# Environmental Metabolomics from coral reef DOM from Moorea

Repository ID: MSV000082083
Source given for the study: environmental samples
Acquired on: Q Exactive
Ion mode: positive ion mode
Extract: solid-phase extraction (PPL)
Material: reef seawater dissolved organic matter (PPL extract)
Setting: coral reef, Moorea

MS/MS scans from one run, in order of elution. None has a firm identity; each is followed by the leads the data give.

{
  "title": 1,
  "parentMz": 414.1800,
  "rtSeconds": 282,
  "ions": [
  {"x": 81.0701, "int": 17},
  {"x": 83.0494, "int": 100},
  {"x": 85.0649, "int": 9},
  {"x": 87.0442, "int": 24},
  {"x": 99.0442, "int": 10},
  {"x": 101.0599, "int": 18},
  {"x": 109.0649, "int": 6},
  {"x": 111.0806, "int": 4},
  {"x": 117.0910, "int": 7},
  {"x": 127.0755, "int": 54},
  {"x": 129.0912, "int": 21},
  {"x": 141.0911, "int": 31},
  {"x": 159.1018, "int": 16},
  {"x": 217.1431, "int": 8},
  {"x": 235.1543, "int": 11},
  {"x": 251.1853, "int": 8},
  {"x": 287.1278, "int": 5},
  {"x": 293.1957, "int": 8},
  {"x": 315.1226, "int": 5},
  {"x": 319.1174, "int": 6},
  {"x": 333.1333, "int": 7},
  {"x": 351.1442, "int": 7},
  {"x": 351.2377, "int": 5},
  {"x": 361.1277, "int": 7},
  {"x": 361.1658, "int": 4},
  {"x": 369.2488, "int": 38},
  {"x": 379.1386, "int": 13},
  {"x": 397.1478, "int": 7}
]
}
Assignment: Reads as metal adduct ion. This scan alone may not settle the call. Estimated probability 0.73.

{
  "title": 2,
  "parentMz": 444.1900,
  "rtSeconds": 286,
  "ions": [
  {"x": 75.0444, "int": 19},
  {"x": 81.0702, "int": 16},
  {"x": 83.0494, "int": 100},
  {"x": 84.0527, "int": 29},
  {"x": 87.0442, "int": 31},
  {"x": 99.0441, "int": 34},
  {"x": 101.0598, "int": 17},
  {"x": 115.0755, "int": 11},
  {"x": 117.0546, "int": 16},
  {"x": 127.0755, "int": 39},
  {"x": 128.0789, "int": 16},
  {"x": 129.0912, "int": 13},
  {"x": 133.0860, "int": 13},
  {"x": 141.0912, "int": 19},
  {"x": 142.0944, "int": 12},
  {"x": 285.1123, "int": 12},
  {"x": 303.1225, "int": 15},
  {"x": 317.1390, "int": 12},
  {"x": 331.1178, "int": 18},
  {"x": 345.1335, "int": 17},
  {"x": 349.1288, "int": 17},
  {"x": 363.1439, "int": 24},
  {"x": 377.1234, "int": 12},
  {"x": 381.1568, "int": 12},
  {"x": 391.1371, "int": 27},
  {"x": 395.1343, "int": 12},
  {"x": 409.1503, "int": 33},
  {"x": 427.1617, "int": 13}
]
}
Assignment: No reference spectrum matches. Tentative formulas, best first: C19H31N3O7P+, score 0.69; C20H31ClN3O6+, score 0.13. Top candidate: [M+H]+ of C19H30N3O7P. If C19H31N3O7P+: fragments: 381.1568 C18H26N2O5P+, 285.1123 C17H17O4+, 141.0912 C8H13O2+, 133.0860 C6H13O3+, 129.0912 C7H13O2+, 127.0755 C7H11O2+, 117.0546 C5H9O3+, 115.0755 C6H11O2+, 101.0598 C5H9O2+, 99.0441 C5H7O2+, 87.0442 C4H7O2+, 83.0494 C5H7O+, 81.0702 C6H9+, 75.0444 C3H7O2+.

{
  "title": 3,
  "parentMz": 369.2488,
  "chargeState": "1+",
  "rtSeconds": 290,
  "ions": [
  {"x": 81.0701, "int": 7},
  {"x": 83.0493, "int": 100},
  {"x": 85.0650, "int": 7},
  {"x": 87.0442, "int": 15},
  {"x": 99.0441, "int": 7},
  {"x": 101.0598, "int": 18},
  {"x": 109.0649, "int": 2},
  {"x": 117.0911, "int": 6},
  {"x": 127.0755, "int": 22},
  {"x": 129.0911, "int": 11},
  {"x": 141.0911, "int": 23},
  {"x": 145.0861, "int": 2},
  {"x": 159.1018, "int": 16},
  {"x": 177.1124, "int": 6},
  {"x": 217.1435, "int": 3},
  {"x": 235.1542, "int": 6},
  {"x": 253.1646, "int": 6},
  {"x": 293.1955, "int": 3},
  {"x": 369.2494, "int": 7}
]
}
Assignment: C17H37O8+; most likely C17H36O8 as [M+H]+. No structure assigned. Estimated probability 0.82.
Structure candidates for C17H36O8 [M+H]+, most likely first: pentaerythritol propoxylate (5/4 PO/OH), CC(O)COCC(COCC(C)O)(COCC(C)O)COCC(C)O 30%; OCCCOCC(COCCCO)(COCCCO)COCCCO 14%; COCCOCC(COCCOC)(COCCOC)COCCOC 4%; CC(CO)OCC(COC(C)CO)(COC(C)CO)COC(C)CO 3%; something else 49%
Peaks: 369.2494 C17H37O8+ precursor; 253.1646 C11H25O6+; 235.1542 C11H23O5+; 177.1124 C8H17O4+; 159.1018 C8H15O3+; 141.0911 C8H13O2+; 129.0911 C7H13O2+; 127.0755 C7H11O2+; 117.0911 C6H13O2+; 101.0598 C5H9O2+; 99.0441 C5H7O2+; 87.0442 C4H7O2+; 85.0650 C5H9O+; 83.0493 C5H7O+; 81.0701 C6H9+

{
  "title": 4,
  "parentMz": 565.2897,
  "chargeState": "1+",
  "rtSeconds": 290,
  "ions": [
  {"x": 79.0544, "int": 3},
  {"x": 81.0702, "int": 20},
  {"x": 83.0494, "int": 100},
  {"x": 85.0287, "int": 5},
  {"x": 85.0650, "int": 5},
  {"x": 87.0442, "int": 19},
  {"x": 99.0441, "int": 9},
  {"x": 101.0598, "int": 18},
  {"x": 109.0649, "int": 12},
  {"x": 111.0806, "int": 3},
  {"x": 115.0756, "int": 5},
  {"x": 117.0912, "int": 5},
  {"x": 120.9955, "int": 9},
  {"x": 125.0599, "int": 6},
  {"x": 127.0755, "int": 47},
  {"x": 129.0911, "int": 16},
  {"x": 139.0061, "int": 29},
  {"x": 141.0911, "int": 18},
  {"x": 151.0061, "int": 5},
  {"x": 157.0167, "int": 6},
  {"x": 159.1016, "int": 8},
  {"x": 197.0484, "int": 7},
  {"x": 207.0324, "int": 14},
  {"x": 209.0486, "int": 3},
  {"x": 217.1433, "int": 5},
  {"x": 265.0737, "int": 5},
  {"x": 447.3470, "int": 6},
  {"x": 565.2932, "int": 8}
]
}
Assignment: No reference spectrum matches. Tentative formulas, best first: C23H49O13S+, score 0.14. Small ions: 159.1016 C8H15O3+, 141.0911 C8H13O2+, 129.0911 C7H13O2+, 127.0755 C7H11O2+, 125.0599 C7H9O2+, 117.0912 C6H13O2+, 115.0756 C6H11O2+, 109.0649 C7H9O+, 101.0598 C5H9O2+, 99.0441 C5H7O2+, 87.0442 C4H7O2+, 85.0650 C5H9O+, 85.0287 C4H5O2+, 83.0494 C5H7O+, 81.0702 C6H9+.

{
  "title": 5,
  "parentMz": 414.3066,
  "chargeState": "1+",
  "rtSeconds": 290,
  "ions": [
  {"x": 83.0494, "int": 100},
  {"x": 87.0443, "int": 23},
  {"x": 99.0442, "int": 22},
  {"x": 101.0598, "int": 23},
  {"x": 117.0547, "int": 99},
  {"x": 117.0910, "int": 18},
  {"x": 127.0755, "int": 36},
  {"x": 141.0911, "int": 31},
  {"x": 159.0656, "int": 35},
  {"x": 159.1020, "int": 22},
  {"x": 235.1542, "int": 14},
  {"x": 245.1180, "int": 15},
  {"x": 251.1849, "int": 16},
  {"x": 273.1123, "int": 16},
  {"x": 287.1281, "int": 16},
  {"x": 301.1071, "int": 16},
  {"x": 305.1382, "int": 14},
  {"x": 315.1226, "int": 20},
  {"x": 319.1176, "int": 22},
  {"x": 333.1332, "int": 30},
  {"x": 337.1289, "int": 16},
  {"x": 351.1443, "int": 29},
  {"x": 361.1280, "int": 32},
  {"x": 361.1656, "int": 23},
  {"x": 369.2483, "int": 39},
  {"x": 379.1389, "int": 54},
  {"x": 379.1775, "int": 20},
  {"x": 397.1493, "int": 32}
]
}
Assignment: Ion formula probably C19H44NO8+. This spectrum alone may not be enough to confirm it. Estimated probability 0.56.
Peaks: 369.2483 C17H37O8+ (loss of C2H7N); 251.1849 C12H27O5+; 159.1020 C8H15O3+; 159.0656 C7H11O4+; 141.0911 C8H13O2+; 127.0755 C7H11O2+; 117.0910 C6H13O2+; 117.0547 C5H9O3+; 101.0598 C5H9O2+; 99.0442 C5H7O2+; 87.0443 C4H7O2+; 83.0494 C5H7O+

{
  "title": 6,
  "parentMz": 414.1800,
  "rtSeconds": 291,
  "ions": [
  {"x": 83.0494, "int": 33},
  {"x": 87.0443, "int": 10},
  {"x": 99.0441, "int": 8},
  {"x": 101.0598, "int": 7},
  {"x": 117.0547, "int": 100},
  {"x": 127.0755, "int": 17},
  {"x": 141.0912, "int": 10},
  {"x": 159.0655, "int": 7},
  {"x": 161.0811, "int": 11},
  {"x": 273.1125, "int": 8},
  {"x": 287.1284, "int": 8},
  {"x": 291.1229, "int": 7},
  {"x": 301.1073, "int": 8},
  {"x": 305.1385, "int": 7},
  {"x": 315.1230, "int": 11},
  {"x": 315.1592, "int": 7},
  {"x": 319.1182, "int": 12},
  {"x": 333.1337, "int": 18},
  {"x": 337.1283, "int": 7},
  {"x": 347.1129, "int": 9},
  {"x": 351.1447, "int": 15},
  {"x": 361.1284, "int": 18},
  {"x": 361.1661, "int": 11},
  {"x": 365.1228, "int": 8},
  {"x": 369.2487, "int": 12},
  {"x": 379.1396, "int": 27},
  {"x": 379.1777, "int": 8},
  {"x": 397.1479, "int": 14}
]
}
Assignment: Reads as metal adduct ion. This scan alone may not settle the call. Estimated probability 0.73.

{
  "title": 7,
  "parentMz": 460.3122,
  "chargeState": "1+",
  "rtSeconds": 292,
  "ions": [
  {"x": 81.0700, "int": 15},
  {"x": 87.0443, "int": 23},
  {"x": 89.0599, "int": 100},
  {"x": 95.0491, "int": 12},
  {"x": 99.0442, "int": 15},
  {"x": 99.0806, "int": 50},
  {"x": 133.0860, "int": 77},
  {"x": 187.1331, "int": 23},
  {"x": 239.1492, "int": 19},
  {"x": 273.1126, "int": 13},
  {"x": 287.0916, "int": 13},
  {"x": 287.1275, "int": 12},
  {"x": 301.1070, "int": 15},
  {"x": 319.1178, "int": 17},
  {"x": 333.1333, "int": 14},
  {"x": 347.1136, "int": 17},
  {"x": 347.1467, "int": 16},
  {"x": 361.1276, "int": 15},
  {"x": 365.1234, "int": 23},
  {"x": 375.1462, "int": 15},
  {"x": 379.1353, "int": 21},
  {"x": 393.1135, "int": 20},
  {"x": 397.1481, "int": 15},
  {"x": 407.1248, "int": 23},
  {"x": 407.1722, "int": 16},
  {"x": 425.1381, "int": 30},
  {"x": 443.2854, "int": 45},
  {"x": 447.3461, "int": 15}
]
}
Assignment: C20H46NO10+; most likely C20H42O10 as [M+NH4]+. No structure assigned.

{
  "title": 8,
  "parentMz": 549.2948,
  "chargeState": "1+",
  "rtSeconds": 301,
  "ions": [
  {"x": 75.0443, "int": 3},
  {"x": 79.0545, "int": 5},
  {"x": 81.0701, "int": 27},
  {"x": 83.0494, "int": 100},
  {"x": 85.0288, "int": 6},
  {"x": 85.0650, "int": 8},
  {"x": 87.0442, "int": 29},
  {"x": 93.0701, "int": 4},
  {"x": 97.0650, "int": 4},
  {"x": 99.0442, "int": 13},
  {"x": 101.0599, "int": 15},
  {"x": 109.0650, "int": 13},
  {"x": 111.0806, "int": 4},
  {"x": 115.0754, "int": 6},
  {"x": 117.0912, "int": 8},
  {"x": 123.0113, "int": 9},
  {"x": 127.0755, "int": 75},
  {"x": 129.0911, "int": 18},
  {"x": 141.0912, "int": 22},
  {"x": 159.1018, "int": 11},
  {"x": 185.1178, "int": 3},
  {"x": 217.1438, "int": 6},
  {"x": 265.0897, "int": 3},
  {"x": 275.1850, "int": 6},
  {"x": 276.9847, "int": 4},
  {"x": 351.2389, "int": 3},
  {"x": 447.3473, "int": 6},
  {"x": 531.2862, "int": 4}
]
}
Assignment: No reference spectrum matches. Tentative formulas, best first: C25H46N2O9P+, score 0.55. Top candidate: [M+H]+ of C25H45N2O9P. If C25H46N2O9P+: assigned ions: 275.1850 C14H27O5+, 217.1438 C11H21O4+, 159.1018 C8H15O3+, 141.0912 C8H13O2+, 129.0911 C7H13O2+, 127.0755 C7H11O2+, 117.0912 C6H13O2+, 115.0754 C6H11O2+, 111.0806 C7H11O+, 109.0650 C7H9O+, 101.0599 C5H9O2+, 99.0442 C5H7O2+, 93.0701 C7H9+, 87.0442 C4H7O2+, 85.0650 C5H9O+, 85.0288 C4H5O2+, 83.0494 C5H7O+, 81.0701 C6H9+, 79.0545 C6H7+.
